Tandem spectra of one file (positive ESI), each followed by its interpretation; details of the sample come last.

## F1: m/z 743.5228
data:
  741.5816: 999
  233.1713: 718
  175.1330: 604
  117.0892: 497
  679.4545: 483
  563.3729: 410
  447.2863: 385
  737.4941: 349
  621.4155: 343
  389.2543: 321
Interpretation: No annotation. RT 730 s.

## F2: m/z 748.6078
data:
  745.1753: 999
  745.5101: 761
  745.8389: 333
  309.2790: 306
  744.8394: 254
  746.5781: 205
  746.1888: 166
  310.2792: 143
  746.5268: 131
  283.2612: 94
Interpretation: No annotation. RT 724 s.

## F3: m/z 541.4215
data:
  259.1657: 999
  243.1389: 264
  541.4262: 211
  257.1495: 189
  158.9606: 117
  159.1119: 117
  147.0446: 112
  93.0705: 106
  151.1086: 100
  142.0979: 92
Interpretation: Assigned ions: 259.1657 C15H24NaO2+, 257.1495 C15H22NaO2+, 147.0446 C9H7O2+, 93.0705 C7H9+. Best ion formula, uncertain: C33H58NaO4+. RT 675 s.

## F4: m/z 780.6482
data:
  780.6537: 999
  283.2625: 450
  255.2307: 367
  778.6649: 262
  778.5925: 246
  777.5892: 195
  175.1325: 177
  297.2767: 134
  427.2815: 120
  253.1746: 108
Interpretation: No annotation. RT 719 s.

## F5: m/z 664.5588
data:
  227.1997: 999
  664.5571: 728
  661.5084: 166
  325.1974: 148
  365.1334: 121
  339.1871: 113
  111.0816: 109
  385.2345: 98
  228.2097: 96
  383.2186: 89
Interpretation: Not annotated. RT 672 s.

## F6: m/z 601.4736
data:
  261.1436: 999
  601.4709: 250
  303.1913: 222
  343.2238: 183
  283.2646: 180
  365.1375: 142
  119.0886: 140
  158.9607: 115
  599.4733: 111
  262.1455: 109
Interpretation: Unknown. RT 729 s.

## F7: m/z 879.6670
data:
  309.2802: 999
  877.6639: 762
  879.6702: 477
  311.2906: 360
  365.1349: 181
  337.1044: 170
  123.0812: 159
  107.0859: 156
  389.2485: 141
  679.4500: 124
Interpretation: Small ions: 107.0859 C8H11+. RT 788 s.

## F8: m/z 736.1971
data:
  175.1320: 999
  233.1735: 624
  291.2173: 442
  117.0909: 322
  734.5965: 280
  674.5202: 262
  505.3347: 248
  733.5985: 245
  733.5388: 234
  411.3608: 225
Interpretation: Small ions: 117.0909 C6H13O2+. RT 705 s.

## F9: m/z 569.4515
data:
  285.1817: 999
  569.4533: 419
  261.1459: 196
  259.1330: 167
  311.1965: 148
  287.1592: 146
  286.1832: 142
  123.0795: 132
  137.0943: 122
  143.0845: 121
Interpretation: Small ions: 143.0845 C11H11+. RT 699 s.

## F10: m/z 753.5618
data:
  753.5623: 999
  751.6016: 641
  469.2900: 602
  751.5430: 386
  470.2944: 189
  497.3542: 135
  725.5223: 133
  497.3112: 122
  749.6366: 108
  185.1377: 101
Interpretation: Unknown. RT 712 s.

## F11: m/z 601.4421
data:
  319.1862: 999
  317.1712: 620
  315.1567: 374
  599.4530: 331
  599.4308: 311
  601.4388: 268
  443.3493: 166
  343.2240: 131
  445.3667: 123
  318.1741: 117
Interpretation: No annotation. RT 679 s.

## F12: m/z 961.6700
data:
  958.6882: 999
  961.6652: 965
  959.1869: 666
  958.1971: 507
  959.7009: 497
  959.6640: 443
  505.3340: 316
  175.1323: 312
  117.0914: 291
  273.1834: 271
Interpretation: Small ions: 117.0914 C6H13O2+. RT 704 s.

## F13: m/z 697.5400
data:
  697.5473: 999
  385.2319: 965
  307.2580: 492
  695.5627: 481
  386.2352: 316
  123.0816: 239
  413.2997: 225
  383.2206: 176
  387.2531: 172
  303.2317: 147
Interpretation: Unassigned. RT 778 s.

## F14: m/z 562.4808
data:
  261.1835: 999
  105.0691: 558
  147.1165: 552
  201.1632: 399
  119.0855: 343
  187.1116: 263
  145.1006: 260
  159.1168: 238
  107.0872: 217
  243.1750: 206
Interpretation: Best ion formula, uncertain: C35H64NO4+. RT 706 s.
Ranked candidates for C35H60O4 [M+NH4]+: CCC=CCC=CCC=CCC=CCCCCC(=O)OC(CCCCC)CCCCCCCCCCC(=O)O 10%; CCC=CCC=CCC=CCC=CCCCCC(=O)OC(CCCCCCCC)CCCCCCCC(=O)O 8%; CCC=CCC=CCC=CCC=CCCCCC(=O)OC(C)CCCCCCCCCCCCCCC(=O)O 5%; CCC=CCC=CCC=CCC=CCCCCC(=O)OC(CCCC)CCCCCCCCCCCC(=O)O 5%; CCC=CCC=CCC=CCC=CCCCCC(=O)OC(CCCCCCCCCC)CCCCCC(=O)O 5%; other 67%

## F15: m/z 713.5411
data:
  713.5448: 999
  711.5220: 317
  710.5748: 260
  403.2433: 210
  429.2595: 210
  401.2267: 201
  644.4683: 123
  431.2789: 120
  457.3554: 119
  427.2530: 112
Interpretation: No annotation. RT 695 s.

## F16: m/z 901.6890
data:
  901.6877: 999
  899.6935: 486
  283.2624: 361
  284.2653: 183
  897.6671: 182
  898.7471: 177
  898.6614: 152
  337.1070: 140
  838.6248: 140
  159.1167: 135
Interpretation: Small ions: 159.1167 C12H15+. RT 782 s.

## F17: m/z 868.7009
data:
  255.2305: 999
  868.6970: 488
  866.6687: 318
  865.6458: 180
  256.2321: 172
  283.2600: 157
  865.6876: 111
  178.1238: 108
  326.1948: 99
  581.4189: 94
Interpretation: No annotation. RT 720 s.

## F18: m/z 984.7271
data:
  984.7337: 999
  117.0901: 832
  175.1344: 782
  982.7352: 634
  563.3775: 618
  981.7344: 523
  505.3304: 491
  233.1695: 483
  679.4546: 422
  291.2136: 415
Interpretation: Unassigned. RT 733 s.

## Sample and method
Source: Homo sapiens
Mass spectrometer: maXis
Study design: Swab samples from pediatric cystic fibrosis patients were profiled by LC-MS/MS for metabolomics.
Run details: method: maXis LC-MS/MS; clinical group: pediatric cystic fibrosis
Title: Pediatric CF samples
